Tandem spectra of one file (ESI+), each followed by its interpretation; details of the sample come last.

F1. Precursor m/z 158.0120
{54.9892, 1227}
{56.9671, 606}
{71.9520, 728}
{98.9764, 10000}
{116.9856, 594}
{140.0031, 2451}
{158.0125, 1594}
Likely inorganic or metal-containing ion. Estimated probability 0.80. tR 6 s.

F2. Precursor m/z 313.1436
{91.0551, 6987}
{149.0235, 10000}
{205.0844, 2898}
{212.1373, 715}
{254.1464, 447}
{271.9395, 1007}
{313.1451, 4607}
[M+H]+ of C19H20O4; a weak lead is Benzyl butyl phthalate, CCCCOC(=O)c1ccccc1C(=O)OCc1ccccc1 or something close to it. The call may need more than this one scan. Estimated probability 0.50. tR 6 s.
Chance of each structure for C19H20O4 [M+H]+: Benzyl butyl phthalate, CCCCOC(=O)c1ccccc1C(=O)OCc1ccccc1: 0.50; none of these: 0.50
Peak assignments: 91.0551: C7H7+; 149.0235: C8H5O3+ (C11H16O lost); 313.1451: precursor

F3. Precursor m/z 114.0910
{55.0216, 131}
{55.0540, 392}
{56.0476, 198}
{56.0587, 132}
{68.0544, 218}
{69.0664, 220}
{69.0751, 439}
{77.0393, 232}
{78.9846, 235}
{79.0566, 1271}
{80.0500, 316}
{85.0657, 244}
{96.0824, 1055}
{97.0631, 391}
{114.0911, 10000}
Ion formula probably C6H12NO+. The call may need more than this one scan. tR 8 s.

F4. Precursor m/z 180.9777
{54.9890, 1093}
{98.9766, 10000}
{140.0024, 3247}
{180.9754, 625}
Likely inorganic or metal-containing ion. Estimated probability 0.80. tR 8 s.

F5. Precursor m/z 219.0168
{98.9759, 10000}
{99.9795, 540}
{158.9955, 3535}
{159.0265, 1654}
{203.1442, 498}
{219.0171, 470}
Reads as calcium adduct ion (CaC4H9N3O5+). Estimated probability 0.62. tR 8 s.

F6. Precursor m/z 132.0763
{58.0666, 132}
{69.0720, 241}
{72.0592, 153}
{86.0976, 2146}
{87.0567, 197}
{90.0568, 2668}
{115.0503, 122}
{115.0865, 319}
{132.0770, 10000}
Ion formula probably C4H10N3O2+. A better scan would help confirm this. tR 22 s.

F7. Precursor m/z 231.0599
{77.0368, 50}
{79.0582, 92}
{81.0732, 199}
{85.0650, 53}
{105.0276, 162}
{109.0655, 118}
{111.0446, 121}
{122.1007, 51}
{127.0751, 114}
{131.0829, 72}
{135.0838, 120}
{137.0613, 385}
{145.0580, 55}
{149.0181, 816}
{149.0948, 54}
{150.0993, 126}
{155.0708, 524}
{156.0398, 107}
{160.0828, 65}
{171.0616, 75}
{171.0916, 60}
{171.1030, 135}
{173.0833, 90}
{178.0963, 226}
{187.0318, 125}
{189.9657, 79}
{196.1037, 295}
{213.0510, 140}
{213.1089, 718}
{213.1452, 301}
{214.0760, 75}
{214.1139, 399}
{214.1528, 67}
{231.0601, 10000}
Neutral losses: H2O to 213.0510. Fragments with one fitting formula: 171.0916 C11H11N2+. No confident formula. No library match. tR 22 s.

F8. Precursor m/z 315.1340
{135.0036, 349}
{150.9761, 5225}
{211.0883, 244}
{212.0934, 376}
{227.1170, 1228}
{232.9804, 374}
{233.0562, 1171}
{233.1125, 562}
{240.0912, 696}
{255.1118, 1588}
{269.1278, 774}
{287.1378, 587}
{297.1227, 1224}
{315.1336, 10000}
Ion formula probably C17H19N2O4+. Estimated probability 0.59. tR 23 s.
Chance of each structure for C17H18N2O4 [M+H]+: C=CC1=C(C)C(=O)NC1=Cc1[nH]c(C=O)c(CCC(=O)O)c1C: 0.27; C=CC1=C(C)C(=Cc2[nH]c(C=O)c(CCC(=O)O)c2C)NC1=O: 0.12; CCC1=C(C)C(=O)n2c1cc1c(C)c(CC(=O)O)c(C)n1c2=O: 0.05; none of these: 0.56
Peak assignments: 211.0883: C13H11N2O+ (C4H8O3 lost); 212.0934: C10H14NO4+ (C7H5N lost); 227.1170: C14H15N2O+ (C3H4O3 lost); 233.0562: C11H9N2O4+ (C6H10 lost); 240.0912: C14H12N2O2+•; 255.1118: C15H15N2O2+ (C2H4O2 lost); 269.1278: C16H17N2O2+ (CH2O2 lost); 287.1378: C16H19N2O3+ (CO lost); 297.1227: C17H17N2O3+ (H2O lost); 315.1336: precursor

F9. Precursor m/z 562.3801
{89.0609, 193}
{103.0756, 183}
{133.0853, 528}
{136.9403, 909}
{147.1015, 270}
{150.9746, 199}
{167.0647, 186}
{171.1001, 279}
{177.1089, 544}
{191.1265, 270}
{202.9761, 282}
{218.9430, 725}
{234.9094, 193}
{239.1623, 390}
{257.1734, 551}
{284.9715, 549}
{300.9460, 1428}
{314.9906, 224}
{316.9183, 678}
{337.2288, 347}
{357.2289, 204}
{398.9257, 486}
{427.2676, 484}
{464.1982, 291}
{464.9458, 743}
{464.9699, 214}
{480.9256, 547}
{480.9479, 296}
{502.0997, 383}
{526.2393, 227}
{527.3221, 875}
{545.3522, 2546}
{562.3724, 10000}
Neutral losses: NH3 to 545.3522. Fragments with one fitting formula: 89.0609 C4H9O2+. No confident formula. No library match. tR 24 s.

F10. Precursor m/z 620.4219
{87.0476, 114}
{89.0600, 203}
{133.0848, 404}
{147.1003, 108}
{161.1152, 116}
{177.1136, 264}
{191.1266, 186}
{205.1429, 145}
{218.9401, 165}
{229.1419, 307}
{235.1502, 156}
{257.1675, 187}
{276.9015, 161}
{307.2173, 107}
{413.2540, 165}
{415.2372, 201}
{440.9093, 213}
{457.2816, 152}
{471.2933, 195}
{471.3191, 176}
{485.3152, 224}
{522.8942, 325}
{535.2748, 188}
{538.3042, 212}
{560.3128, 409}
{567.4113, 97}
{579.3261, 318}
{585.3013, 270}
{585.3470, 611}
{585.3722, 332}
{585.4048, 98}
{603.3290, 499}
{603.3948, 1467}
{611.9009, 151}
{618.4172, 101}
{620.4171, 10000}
Neutral losses: NH3 to 603.3948. Fragments with one fitting formula: 89.0600 C4H9O2+. No confident formula. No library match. tR 24 s.

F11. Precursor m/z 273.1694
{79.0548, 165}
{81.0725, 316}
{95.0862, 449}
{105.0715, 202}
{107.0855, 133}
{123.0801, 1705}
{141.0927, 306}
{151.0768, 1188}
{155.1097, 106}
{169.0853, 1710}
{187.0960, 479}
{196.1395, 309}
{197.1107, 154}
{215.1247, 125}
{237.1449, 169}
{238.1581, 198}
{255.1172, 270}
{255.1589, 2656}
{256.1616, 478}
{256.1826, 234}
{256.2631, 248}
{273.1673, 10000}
Neutral losses: H2O to 255.1589. Formula candidates: C14H25O5+ 0.94. The first would be C14H24O5 as [M+H]+. Assuming C14H25O5+: fragment formulas: 255.1589 C14H23O4+, 187.0960 C9H15O4+, 169.0853 C9H13O3+, 123.0801 C8H11O+, 107.0855 C8H11+, 95.0862 C7H11+, 79.0548 C6H7+. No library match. tR 27 s.

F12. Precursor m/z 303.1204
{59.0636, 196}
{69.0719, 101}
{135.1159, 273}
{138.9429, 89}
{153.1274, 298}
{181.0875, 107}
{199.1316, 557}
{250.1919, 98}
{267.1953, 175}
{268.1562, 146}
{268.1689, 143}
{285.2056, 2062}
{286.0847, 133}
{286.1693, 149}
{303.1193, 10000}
Ion formula C15H20NaO5+; adduct and structure open. This ion alone may not settle the call. tR 28 s.

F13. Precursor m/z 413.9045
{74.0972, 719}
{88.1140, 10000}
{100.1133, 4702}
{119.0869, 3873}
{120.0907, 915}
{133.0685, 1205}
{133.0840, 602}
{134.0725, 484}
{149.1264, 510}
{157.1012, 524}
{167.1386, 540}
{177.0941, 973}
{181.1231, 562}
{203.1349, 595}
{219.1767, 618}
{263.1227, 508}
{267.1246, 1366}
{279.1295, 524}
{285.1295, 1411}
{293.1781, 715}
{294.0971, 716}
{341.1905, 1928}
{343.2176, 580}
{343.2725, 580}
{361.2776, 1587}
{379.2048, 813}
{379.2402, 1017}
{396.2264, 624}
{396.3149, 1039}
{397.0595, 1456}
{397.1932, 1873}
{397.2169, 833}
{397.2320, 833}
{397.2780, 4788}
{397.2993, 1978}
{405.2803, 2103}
Fragments with one fitting formula: 157.1012 C12H13+, 100.1133 C6H14N+, 74.0972 C4H12N+. No confident formula. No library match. tR 35 s.

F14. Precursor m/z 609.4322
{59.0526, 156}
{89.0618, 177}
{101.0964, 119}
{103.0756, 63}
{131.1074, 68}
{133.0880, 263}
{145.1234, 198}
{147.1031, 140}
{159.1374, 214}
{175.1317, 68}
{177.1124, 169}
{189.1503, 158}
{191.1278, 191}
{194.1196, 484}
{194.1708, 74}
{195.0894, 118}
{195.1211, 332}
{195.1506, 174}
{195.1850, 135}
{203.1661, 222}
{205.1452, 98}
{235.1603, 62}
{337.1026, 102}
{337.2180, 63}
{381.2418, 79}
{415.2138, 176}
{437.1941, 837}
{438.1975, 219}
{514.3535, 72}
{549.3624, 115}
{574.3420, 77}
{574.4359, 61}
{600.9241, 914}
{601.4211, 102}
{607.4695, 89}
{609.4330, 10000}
Fragments with one fitting formula: 145.1234 C8H17O2+, 131.1074 C7H15O2+. No confident formula. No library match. tR 36 s.

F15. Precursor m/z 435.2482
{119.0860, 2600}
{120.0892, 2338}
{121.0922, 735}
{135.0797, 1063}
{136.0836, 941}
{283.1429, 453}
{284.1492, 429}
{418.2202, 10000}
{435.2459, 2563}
Formula candidates: C23H35N2O6+ 0.70. Assuming C23H35N2O6+: peaks explained: 418.2202 C23H32NO6+, 284.1492 C14H22NO5+, 135.0797 C9H11O+, 119.0860 C9H11+. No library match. tR 38 s.

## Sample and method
Species: Homo sapiens
Sample metadata: method: positive mode; material: postmortem serum; clinical group: Sudden Infant Death Syndrome
Title: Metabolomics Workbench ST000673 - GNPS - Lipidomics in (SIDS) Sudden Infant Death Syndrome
